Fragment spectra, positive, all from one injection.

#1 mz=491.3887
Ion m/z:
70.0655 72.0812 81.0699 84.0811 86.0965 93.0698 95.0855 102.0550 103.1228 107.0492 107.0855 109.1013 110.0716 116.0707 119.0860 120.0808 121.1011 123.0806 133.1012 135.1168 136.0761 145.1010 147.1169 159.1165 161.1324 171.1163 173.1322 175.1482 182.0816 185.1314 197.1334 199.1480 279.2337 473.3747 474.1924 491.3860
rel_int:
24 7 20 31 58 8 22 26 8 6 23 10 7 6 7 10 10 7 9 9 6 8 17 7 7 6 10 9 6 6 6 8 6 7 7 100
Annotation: Small ions: 173.1322 C13H17+, 171.1163 C13H15+, 161.1324 C12H17+, 159.1165 C12H15+, 147.1169 C11H15+, 145.1010 C11H13+, 136.0761 C8H10NO+, 135.1168 C10H15+, 133.1012 C10H13+, 121.1011 C9H13+, 120.0808 C8H10N+, 119.0860 C9H11+, 116.0707 C5H10NO2+, 109.1013 C8H13+, 107.0855 C8H11+, 103.1228 C5H15N2+, 102.0550 C4H8NO2+, 95.0855 C7H11+, 93.0698 C7H9+, 86.0965 C5H12N+, 84.0811 C5H10N+, 81.0699 C6H9+, 72.0812 C4H10N+, 70.0655 C4H8N+. Possible markers: 120.0808 (phenylalanine immonium), 86.0965 (leucine or isoleucine immonium), 84.0811 (lysine or pipecolate immonium). RT 3.5 min.

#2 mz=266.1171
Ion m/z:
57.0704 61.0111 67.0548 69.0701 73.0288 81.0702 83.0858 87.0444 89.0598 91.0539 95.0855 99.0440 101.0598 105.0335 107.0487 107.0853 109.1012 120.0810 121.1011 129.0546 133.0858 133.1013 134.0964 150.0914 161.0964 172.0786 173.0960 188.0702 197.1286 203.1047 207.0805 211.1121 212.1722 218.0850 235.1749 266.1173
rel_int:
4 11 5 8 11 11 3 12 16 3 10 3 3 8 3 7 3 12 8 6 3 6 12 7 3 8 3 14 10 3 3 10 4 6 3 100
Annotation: Mass differences fit C6H6 to 188.0702. Small ions: 134.0964 C9H12N+, 133.1013 C10H13+, 121.1011 C9H13+, 120.0810 C8H10N+, 109.1012 C8H13+, 107.0853 C8H11+, 95.0855 C7H11+, 91.0539 C7H7+, 89.0598 C4H9O2+, 87.0444 C4H7O2+, 83.0858 C6H11+, 81.0702 C6H9+, 73.0288 C3H5O2+, 69.0701 C5H9+, 67.0548 C5H7+, 57.0704 C4H9+. Possible markers: 120.0810 (phenylalanine immonium), 91.0539 (benzyl or tropylium), 89.0598 (polyethylene glycol unit). RT 3.4 min.

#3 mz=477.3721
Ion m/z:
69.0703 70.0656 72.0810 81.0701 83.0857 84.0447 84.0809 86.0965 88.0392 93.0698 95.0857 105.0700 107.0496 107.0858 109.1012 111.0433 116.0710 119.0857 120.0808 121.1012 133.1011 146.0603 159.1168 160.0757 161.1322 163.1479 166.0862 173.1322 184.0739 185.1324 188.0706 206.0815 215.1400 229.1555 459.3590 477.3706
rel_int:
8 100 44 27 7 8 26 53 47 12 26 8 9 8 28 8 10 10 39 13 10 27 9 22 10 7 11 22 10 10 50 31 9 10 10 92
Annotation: Best ion formula, uncertain: C28H49N2O4+. Estimated probability 0.68. RT 3.4 min.
Peak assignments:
  m/z 69.0703 C5H9+
  m/z 70.0656 C4H8N+
  m/z 72.0810 C4H10N+
  m/z 81.0701 C6H9+
  m/z 83.0857 C6H11+
  m/z 84.0447 C4H6NO+
  m/z 84.0809 C5H10N+
  m/z 86.0965 C5H12N+
  m/z 88.0392 C3H6NO2+
  m/z 93.0698 C7H9+
  m/z 95.0857 C7H11+
  m/z 105.0700 C8H9+
  m/z 107.0496 C7H7O+
  m/z 107.0858 C8H11+
  m/z 109.1012 C8H13+
  m/z 111.0433 C6H7O2+
  m/z 116.0710 C5H10NO2+
  m/z 119.0857 C9H11+
  m/z 120.0808 C8H10N+
  m/z 121.1012 C9H13+
  m/z 133.1011 C10H13+
  m/z 146.0603 C9H8NO+
  m/z 159.1168 C12H15+
  m/z 160.0757 C10H10NO+
  m/z 161.1322 C12H17+
  m/z 163.1479 C12H19+
  m/z 166.0862 C9H12NO2+
  m/z 173.1322 C13H17+
  m/z 185.1324 C14H17+
  m/z 188.0706 C11H10NO2+
  m/z 206.0815 C11H12NO3+
  m/z 215.1400 C10H19N2O3+
  m/z 229.1555 C11H21N2O3+
  m/z 459.3590 C28H47N2O3+ loss of H2O
  m/z 477.3706 C28H49N2O4+ (precursor)

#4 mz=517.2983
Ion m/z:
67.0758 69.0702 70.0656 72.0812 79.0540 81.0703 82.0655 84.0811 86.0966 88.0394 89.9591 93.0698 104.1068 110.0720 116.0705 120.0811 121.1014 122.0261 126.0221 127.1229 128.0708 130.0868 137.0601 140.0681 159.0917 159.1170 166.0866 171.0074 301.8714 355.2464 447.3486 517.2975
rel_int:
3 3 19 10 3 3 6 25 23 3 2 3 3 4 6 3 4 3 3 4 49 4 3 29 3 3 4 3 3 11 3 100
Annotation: Mass differences fit C6H10O5 to 355.2464. Small ions: 159.1170 C12H15+, 159.0917 C10H11N2+, 130.0868 C6H12NO2+, 128.0708 C6H10NO2+, 127.1229 C7H15N2+, 121.1014 C9H13+, 120.0811 C8H10N+, 116.0705 C5H10NO2+, 104.1068 C5H14NO+, 93.0698 C7H9+, 88.0394 C3H6NO2+, 86.0966 C5H12N+, 84.0811 C5H10N+, 82.0655 C5H8N+, 81.0703 C6H9+, 79.0540 C6H7+, 72.0812 C4H10N+, 70.0656 C4H8N+, 69.0702 C5H9+. Possible markers: 86.0966 (leucine or isoleucine immonium), 84.0811 (lysine or pipecolate immonium), 70.0656 (proline immonium). RT 3.4 min.

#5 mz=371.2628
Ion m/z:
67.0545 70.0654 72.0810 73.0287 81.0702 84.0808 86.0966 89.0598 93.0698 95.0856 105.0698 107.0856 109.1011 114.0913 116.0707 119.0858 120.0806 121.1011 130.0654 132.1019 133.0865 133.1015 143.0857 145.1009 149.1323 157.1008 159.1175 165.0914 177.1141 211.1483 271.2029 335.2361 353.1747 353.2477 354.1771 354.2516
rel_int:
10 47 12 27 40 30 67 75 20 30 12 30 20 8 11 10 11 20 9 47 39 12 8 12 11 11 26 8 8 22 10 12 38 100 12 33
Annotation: Small ions: 159.1175 C12H15+, 157.1008 C12H13+, 149.1323 C11H17+, 145.1009 C11H13+, 143.0857 C11H11+, 133.1015 C10H13+, 133.0865 C6H13O3+, 130.0654 C9H8N+, 121.1011 C9H13+, 120.0806 C8H10N+, 119.0858 C9H11+, 116.0707 C5H10NO2+, 109.1011 C8H13+, 107.0856 C8H11+, 105.0698 C8H9+, 95.0856 C7H11+, 93.0698 C7H9+, 89.0598 C4H9O2+, 86.0966 C5H12N+, 84.0808 C5H10N+, 81.0702 C6H9+, 73.0287 C3H5O2+, 72.0810 C4H10N+, 70.0654 C4H8N+, 67.0545 C5H7+. Possible markers: 133.0865 (polyethylene glycol unit), 89.0598 (polyethylene glycol unit), 86.0966 (leucine or isoleucine immonium). RT 3.4 min.

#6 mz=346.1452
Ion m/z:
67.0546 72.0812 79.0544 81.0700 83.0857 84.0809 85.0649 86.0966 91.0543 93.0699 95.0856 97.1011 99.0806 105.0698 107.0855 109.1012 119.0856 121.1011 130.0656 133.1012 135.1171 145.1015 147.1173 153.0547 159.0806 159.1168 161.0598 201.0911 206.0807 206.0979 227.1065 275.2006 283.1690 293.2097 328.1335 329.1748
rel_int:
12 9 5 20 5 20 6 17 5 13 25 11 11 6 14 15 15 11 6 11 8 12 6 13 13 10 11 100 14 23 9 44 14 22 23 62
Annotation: Mass differences fit H2O to 328.1335. Small ions: 159.1168 C12H15+, 147.1173 C11H15+, 145.1015 C11H13+, 135.1171 C10H15+, 133.1012 C10H13+, 130.0656 C9H8N+, 121.1011 C9H13+, 119.0856 C9H11+, 109.1012 C8H13+, 107.0855 C8H11+, 105.0698 C8H9+, 99.0806 C6H11O+, 97.1011 C7H13+, 95.0856 C7H11+, 93.0699 C7H9+, 91.0543 C7H7+, 86.0966 C5H12N+, 84.0809 C5H10N+, 83.0857 C6H11+, 81.0700 C6H9+, 79.0544 C6H7+, 72.0812 C4H10N+, 67.0546 C5H7+. Possible markers: 86.0966 (leucine or isoleucine immonium), 84.0809 (lysine or pipecolate immonium). RT 3.4 min.

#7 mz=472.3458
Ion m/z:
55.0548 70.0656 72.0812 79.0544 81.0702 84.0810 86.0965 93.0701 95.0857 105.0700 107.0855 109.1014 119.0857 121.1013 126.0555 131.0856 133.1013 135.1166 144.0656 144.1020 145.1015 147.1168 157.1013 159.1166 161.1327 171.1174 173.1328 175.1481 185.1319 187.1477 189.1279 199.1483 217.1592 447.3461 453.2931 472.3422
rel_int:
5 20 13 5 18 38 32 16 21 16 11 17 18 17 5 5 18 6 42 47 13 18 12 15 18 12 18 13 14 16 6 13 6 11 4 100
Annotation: Candidate ion formulas, none certain: C26H50NO4S+ (score 0.87, explains 100%). The first would be C26H49NO4S as [M+H]+. If C26H50NO4S+: assigned ions: 217.1592 C15H21O+, 199.1483 C15H19+, 189.1279 C13H17O+, 187.1477 C14H19+, 185.1319 C14H17+, 175.1481 C13H19+, 173.1328 C13H17+, 171.1174 C13H15+, 161.1327 C12H17+, 159.1166 C12H15+, 157.1013 C12H13+, 147.1168 C11H15+, 145.1015 C11H13+, 144.1020 C7H14NO2+, 144.0656 C6H10NO3+, 135.1166 C10H15+, 133.1013 C10H13+, 131.0856 C10H11+, 126.0555 C6H8NO2+, 121.1013 C9H13+, 119.0857 C9H11+, 109.1014 C8H13+, 107.0855 C8H11+, 105.0700 C8H9+, 95.0857 C7H11+, 93.0701 C7H9+, 86.0965 C5H12N+, 84.0810 C5H10N+, 81.0702 C6H9+, 79.0544 C6H7+, 72.0812 C4H10N+, 70.0656 C4H8N+, 55.0548 C4H7+. RT 3.5 min.

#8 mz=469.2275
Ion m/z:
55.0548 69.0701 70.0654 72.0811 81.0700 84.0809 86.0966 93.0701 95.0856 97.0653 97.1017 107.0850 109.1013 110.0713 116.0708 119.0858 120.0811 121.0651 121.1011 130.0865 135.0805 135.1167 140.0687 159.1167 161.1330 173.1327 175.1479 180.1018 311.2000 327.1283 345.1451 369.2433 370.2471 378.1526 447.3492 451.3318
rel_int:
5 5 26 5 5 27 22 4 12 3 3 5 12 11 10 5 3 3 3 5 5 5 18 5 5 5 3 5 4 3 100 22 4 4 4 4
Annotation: Small ions: 173.1327 C13H17+, 116.0708 C5H10NO2+, 109.1013 C8H13+, 95.0856 C7H11+, 86.0966 C5H12N+, 84.0809 C5H10N+, 81.0700 C6H9+, 72.0811 C4H10N+, 70.0654 C4H8N+, 69.0701 C5H9+. Possible markers: 86.0966 (leucine or isoleucine immonium), 84.0809 (lysine or pipecolate immonium), 70.0654 (proline immonium). RT 3.4 min.

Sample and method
Species: Mus musculus
Mass spectrometer: QExactive
Study design: Male DBA/2J mice were treated chronically with paroxetine, an SSRI antidepressant, or vehicle for two weeks. Fecal pellets were collected after 1 and 2 weeks to test how the drug changes the fecal metabolome, especially bile acids.
Preparation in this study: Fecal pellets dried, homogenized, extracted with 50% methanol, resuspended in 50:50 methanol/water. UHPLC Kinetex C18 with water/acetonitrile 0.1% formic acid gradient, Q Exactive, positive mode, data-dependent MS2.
Time: 1 week
Material: feces
Strain: DBA/2J
Data set: Mouse Paroxetine administration
Keywords: fecal metabolome, paroxetine, mouse
